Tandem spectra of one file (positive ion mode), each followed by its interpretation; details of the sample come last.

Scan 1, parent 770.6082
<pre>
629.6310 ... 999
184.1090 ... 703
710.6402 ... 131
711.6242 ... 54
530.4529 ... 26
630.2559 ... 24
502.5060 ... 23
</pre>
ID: Best ion formula, uncertain: C44H85NO7P+. tR 22.0 min.

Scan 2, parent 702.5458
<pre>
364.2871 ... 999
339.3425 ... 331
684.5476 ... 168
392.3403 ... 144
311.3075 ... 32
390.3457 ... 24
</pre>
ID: Tentatively the lipid PE 34:0 (C39H78NO8P, [M+H-H2O]+). tR 22.0 min.
Fragment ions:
  364.2871: C22H38NO3+

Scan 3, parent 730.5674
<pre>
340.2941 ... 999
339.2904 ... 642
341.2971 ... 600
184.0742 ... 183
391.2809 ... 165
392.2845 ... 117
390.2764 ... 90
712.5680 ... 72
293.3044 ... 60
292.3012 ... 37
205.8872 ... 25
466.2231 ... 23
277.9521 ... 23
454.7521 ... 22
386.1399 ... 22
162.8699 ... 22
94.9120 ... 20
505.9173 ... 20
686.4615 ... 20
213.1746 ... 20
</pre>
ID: Best ion formula, uncertain: C41H79NO7P+. The selected precursor is its M+2 isotope peak. tR 22.0 min.

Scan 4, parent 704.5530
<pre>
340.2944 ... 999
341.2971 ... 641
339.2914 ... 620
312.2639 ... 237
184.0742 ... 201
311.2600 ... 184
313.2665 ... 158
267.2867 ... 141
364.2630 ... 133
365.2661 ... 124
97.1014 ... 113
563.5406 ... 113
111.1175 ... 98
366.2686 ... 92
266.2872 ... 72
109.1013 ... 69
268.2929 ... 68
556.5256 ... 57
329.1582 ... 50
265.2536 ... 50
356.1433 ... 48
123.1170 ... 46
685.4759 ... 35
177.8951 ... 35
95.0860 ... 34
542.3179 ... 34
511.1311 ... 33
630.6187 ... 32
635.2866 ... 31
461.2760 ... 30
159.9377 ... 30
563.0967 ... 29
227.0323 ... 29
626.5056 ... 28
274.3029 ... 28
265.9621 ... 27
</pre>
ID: Low-mass fragments fit 111.1175 C8H15+, 109.1013 C8H13+, 97.1014 C7H13+. tR 22.0 min.

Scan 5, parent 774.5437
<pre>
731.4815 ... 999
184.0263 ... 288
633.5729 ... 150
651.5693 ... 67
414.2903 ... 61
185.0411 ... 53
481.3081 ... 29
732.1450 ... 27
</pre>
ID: Best ion formula, uncertain: C43H78NNaO7P+. A better scan would help confirm this. tR 22.1 min.

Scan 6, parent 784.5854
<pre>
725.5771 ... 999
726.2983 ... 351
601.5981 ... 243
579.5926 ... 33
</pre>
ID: Tentatively the lipid PC 34:0 (C42H84NO8P, [M+Na]+). A better scan would help confirm this. tR 22.1 min.
Fragment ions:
  725.5771: C42H80NO6P+•

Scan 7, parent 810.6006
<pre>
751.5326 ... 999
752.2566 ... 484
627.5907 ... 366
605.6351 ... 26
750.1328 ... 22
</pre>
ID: Best ion formula, uncertain: C44H86NNaO8P+. Much of the strong signal is not assigned to this ion. tR 22.2 min.

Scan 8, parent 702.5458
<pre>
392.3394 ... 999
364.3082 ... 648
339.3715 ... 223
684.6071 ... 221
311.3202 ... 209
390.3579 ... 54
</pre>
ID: Best ion formula, uncertain: C39H77NO7P+. tR 22.2 min.

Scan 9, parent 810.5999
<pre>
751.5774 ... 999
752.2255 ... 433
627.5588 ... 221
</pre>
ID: Best ion formula, uncertain: C44H86NNaO8P+. A better scan would help confirm this. Much of the strong signal is not assigned to this ion. tR 22.3 min.

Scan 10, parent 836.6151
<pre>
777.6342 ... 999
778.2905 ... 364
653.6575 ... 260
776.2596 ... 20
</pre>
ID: Best ion formula, uncertain: C46H88NNaO8P+. A better scan would help confirm this. Much of the strong signal is not assigned to this ion. tR 22.3 min.

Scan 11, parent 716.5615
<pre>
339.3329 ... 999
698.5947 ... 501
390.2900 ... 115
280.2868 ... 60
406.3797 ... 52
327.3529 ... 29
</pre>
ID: Ion formula C40H79NO7P+; adduct and structure open. A better scan would help confirm this. Much of the strong signal is not assigned to this ion. tR 22.3 min.

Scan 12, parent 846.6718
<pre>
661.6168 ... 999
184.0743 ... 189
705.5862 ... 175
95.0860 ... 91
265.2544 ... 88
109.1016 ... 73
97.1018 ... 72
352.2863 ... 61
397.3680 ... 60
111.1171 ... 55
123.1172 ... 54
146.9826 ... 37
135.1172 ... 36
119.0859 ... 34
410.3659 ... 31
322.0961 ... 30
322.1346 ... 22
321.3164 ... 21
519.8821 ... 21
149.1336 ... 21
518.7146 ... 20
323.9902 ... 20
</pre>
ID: Low-mass fragments fit 123.1172 C9H15+, 111.1171 C8H15+, 109.1016 C8H13+, 97.1018 C7H13+, 95.0860 C7H11+. tR 22.4 min.

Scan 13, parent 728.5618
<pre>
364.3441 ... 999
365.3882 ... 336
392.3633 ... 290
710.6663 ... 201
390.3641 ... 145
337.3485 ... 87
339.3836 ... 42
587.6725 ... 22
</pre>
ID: Best ion formula, uncertain: C41H79NO7P+. A better scan would help confirm this. Much of the strong signal is not assigned to this ion. tR 22.4 min.

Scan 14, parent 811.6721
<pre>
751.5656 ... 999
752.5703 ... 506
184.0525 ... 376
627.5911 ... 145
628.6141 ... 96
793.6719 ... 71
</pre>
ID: Best ion formula, uncertain: C47H92N2O6P+. A better scan would help confirm this. Much of the strong signal is not assigned to this ion. tR 22.4 min.

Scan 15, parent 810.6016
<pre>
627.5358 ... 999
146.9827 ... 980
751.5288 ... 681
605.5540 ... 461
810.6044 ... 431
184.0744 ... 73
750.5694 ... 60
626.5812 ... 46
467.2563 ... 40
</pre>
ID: Probably PC 36:1, C44H86NO8P, as [M+Na]+. A better scan would help confirm this. tR 22.4 min.
Fragment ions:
  146.9827: C2H5NaO4P+
  467.2563: C23H41NaO6P+
  605.5540: C39H73O4+
  751.5288: C41H77NaO8P+
  810.6044: C44H86NNaO8P+ precursor

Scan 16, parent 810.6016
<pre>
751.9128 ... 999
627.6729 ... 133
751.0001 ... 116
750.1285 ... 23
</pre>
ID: Best ion formula, uncertain: C44H86NNaO8P+. A better scan would help confirm this. Much of the strong signal is not assigned to this ion. tR 22.4 min.

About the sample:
Sample origin: Homo sapiens
Mass spectrometer: LTQ Orbitrap Velos
Time: 48 h
Strain: HEK293T
Material: cells
Treatment: GFP plasmid
Title: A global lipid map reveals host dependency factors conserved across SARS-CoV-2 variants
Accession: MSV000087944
